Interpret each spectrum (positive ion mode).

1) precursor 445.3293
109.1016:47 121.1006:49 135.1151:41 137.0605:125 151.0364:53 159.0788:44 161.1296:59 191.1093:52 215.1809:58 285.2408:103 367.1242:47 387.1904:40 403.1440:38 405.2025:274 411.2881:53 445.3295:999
Fragments with one fitting formula: 137.0605 C8H9O2+, 121.1006 C9H13+, 109.1016 C8H13+. Formula: undetermined. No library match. RT = 250 s

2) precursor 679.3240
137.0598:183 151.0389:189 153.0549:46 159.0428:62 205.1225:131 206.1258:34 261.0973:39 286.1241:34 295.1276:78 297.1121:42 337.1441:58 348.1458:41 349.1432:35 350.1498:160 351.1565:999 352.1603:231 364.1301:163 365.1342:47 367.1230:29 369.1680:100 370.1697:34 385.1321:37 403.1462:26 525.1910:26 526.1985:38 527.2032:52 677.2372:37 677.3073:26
Tentative composition C40H48NaO8+. Confidence 0.54. RT = 252 s.
Fragment ions: 137.0598: C8H9O2+; 151.0389: C8H7O3+; 153.0549: C8H9O3+; 159.0428: C8H8NaO2+; 205.1225: C13H17O2+; 297.1121: C18H17O4+; 337.1441: C21H21O4+; 350.1498: C20H23NaO4+•; 351.1565: C20H24NaO4+; 369.1680: C20H26NaO5+; 527.2032: C30H32NaO7+

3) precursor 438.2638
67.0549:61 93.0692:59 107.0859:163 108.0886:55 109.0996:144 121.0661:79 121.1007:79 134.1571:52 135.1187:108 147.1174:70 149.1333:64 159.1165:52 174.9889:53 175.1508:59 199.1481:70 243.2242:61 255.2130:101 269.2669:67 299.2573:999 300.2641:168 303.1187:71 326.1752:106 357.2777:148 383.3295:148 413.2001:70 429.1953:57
Fragments with one fitting formula: 159.1165 C12H15+, 149.1333 C11H17+, 147.1174 C11H15+, 121.1007 C9H13+, 107.0859 C8H11+, 67.0549 C5H7+. Formula: undetermined. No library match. RT = 257 s

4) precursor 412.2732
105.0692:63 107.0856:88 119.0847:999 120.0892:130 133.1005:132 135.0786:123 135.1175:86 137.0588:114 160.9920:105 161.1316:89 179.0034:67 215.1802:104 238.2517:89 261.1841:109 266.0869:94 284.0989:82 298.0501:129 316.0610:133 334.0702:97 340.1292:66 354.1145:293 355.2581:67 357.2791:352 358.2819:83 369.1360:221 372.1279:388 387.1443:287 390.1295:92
Fragments with one fitting formula: 135.1175 C10H15+, 107.0856 C8H11+. Formula: undetermined. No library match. RT = 261 s

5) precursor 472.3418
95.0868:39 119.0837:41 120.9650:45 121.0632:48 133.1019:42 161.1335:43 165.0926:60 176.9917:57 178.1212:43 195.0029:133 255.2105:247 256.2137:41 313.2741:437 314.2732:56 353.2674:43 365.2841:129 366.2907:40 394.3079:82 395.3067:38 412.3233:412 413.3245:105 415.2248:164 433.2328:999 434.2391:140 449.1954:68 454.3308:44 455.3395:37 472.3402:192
Tentative composition C29H46NO4+. Much of the strong signal is not assigned to this ion. RT = 289 s

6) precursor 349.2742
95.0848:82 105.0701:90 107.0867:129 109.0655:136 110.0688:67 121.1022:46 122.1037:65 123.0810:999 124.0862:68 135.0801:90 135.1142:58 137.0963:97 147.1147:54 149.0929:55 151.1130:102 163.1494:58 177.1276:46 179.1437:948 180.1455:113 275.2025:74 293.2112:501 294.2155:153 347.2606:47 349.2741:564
Ion C22H37O3+, likely [M+H]+ of C22H36O3; structure open. Confidence 0.78. RT = 337 s.
Fragment ions: 95.0848: C7H11+; 105.0701: C8H9+; 109.0655: C7H9O+; 121.1022: C9H13+; 123.0810: C8H11O+; 135.0801: C9H11O+; 137.0963: C9H13O+; 177.1276: C12H17O+; 179.1437: C12H19O+; 293.2112: C18H29O3+; 349.2741: precursor
Ranked candidates for C22H36O3 [M+H]+: 12,15-Epoxy-13,14-dimethyleicosa-10,12,14-trienoic acid, CCCCCc1oc(C=CCCCCCCCCC(=O)O)c(C)c1C: 0.38; none of these: 0.62

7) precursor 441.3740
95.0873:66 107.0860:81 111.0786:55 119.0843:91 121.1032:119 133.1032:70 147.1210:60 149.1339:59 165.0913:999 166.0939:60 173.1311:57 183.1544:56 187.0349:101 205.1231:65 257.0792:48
Tentative composition C30H49O2+. Confidence 0.56. RT = 343 s.
Fragment ions: 107.0860: C8H11+; 165.0913: C10H13O2+; 205.1231: C13H17O2+

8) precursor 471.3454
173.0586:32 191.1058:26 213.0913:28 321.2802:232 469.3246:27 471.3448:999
Tentative composition C28H48NaO4+. This scan alone may not settle the call. Confidence 0.72. RT = 355 s.
Fragment ions: 321.2802: C21H37O2+; 471.3448: precursor

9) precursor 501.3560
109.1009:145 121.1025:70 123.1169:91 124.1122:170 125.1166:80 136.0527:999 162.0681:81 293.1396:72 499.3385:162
Fragments with one fitting formula: 124.1122 C8H14N+, 123.1169 C9H15+, 109.1009 C8H13+. Formula: undetermined. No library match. RT = 387 s

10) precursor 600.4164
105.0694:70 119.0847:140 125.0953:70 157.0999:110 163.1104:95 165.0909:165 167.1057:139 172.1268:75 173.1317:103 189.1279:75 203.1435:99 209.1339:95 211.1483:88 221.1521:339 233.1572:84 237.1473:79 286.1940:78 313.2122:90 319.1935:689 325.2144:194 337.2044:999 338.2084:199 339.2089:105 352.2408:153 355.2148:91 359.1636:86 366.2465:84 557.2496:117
Fragments with one fitting formula: 105.0694 C8H9+. Formula: undetermined. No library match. RT = 394 s

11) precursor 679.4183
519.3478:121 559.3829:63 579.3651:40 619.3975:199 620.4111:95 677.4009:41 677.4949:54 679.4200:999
Tentative composition C39H60NaO8+. Confidence 0.73. RT = 397 s.
Fragment ions: 519.3478: C34H47O4+; 579.3651: C34H52NaO6+; 619.3975: C37H56NaO6+; 679.4200: precursor

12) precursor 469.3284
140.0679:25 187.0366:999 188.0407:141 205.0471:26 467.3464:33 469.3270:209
Tentative composition C28H46NaO4+. Another ion of the same compound would help confirm this. Confidence 0.74. RT = 416 s.
Fragment ions: 187.0366: C9H8NaO3+; 469.3270: precursor

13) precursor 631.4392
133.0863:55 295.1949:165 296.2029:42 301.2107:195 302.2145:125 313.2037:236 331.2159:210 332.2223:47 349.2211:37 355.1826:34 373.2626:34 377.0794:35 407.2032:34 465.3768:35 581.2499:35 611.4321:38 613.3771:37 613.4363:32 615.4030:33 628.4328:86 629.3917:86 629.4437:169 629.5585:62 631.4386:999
Mass differences fit HF to 611.4321. Fragments with one fitting formula: 133.0863 C6H13O3+. Possible markers: 133.0863 (polyethylene glycol unit). Formula: undetermined. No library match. RT = 416 s

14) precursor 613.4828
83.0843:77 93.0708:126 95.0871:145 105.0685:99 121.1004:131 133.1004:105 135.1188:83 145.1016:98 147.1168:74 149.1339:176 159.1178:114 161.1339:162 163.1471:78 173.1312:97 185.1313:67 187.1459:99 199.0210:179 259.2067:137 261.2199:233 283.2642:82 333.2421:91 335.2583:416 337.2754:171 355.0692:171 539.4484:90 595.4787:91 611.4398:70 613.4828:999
Ion C39H65O5+, likely [M+H]+ of C39H64O5; structure open. RT = 466 s

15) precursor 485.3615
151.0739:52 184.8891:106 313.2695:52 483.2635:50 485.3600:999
Tentative composition C29H50NaO4+. Another ion of the same compound would help confirm this. RT = 486 s

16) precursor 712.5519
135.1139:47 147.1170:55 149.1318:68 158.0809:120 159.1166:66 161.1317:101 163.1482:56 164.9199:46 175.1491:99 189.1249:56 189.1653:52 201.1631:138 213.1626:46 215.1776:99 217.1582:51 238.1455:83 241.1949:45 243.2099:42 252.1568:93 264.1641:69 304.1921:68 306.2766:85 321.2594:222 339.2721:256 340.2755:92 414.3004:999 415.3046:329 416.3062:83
[M+H]+ of C44H73NO6; a weak lead is CCCCCC=CCC=CCCCCCCCC(=O)OC1CCC2(C)C(CCC3C2CC(O)C2(C)C(C(C)CCC(=O)NCC(=O)O)CCC32)C1 or something close to it. Class: Steroids and steroid derivatives. Confidence 0.56. RT = 487 s.
Fragment ions: 147.1170: C11H15+; 149.1318: C11H17+; 158.0809: C7H12NO3+; 159.1166: C12H15+; 161.1317: C12H17+; 163.1482: C12H19+; 175.1491: C13H19+; 201.1631: C15H21+; 217.1582: C15H21O+; 241.1949: C18H25+; 304.1921: C18H26NO3+; 321.2594: C24H33+; 414.3004: C26H40NO3+
Ranked candidates for C44H73NO6 [M+H]+: CCCCCC=CCC=CCCCCCCCC(=O)OC1CCC2(C)C(CCC3C2CC(O)C2(C)C(C(C)CCC(=O)NCC(=O)O)CCC32)C1: 0.56; none of these: 0.44

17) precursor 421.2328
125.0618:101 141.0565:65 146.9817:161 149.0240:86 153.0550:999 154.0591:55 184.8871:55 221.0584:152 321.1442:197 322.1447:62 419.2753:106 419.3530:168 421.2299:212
Candidate ion formulas, none certain: C18H39NaO7P+, score 0.72. The first would be C18H39O7P as [M+Na]+. Assuming C18H39NaO7P+: assigned ions: 321.1442 C12H27NaO6P+, 153.0550 C8H9O3+, 146.9817 C2H5NaO4P+. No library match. RT = 518 s

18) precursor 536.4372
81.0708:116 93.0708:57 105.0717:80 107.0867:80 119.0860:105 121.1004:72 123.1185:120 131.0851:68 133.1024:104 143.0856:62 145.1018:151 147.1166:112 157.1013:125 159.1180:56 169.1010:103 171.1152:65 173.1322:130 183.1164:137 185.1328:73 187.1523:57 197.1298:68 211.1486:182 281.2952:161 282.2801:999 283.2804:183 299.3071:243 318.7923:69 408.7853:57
Fragments with one fitting formula: 173.1322 C13H17+, 169.1010 C13H13+, 157.1013 C12H13+, 147.1166 C11H15+, 145.1018 C11H13+, 143.0856 C11H11+, 131.0851 C10H11+, 119.0860 C9H11+. Formula: undetermined. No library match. RT = 532 s

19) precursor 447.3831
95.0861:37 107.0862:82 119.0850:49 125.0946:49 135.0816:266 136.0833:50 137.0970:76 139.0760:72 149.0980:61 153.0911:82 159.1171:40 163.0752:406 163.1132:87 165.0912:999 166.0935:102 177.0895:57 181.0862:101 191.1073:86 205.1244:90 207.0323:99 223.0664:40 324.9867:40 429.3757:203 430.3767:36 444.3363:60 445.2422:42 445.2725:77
Candidate ion formulas, none certain: C29H51O3+, score 0.94. Assuming C29H51O3+: fragment formulas: 191.1073 C12H15O2+, 181.0862 C10H13O3+, 165.0912 C10H13O2+, 163.0752 C10H11O2+, 153.0911 C9H13O2+, 139.0760 C8H11O2+, 137.0970 C9H13O+, 119.0850 C9H11+, 107.0862 C8H11+. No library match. RT = 553 s

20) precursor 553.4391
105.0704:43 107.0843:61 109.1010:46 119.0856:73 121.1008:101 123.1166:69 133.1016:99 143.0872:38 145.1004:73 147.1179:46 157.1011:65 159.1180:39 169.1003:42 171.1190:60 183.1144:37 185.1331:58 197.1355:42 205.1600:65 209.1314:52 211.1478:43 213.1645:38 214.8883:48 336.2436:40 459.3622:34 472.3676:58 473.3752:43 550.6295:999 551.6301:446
Fragments with one fitting formula: 157.1011 C12H13+, 133.1016 C10H13+, 123.1166 C9H15+, 121.1008 C9H13+, 119.0856 C9H11+. Formula: undetermined. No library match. RT = 560 s
